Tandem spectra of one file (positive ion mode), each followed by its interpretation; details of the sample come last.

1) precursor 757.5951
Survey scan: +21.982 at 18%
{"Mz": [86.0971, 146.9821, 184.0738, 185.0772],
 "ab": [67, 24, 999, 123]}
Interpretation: Tentative composition C43H83NO7P+. Retention 662 s. Collision energy 27.5.

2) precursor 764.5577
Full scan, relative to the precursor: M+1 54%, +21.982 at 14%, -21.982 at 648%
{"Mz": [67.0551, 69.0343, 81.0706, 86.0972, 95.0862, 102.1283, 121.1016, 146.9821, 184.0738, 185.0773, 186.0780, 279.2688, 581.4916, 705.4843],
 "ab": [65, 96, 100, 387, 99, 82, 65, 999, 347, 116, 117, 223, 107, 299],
 "assignment": ["C5H7+", "C4H5O+", "C6H9+", "C5H12N+", "C7H11+", "C6H16N+", "C9H13+", "C2H5NaO4P+", "", "", "", "C19H35O+", "", "C39H71NaO7P+ (C3H9N lost)"]}
Interpretation: Tentative composition C42H80NNaO7P+. Likely class: Glycerophospholipids. Retention 664 s. Collision energy 27.5.

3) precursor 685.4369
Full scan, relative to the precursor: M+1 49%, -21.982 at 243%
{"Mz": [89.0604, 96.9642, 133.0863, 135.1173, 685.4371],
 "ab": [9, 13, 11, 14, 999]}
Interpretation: Ion formula C42H63NaO4P+; adduct and structure open. This ion alone may not settle the call. Retention 664 s. Collision energy 27.5.

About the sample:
Organism or sample type: Homo sapiens
Acquired on: Thermo Q Exactive Orbitrap
This injection: clinical group: healthy; material: adipose tissue; extract: acetonitrile phase (polar lipids); chromatography: Reversed phase; Thermo Accucore C18 (150 x 2.1mm,2.6um); extraction phase: ACN; sample source: Gluteal WAT
Data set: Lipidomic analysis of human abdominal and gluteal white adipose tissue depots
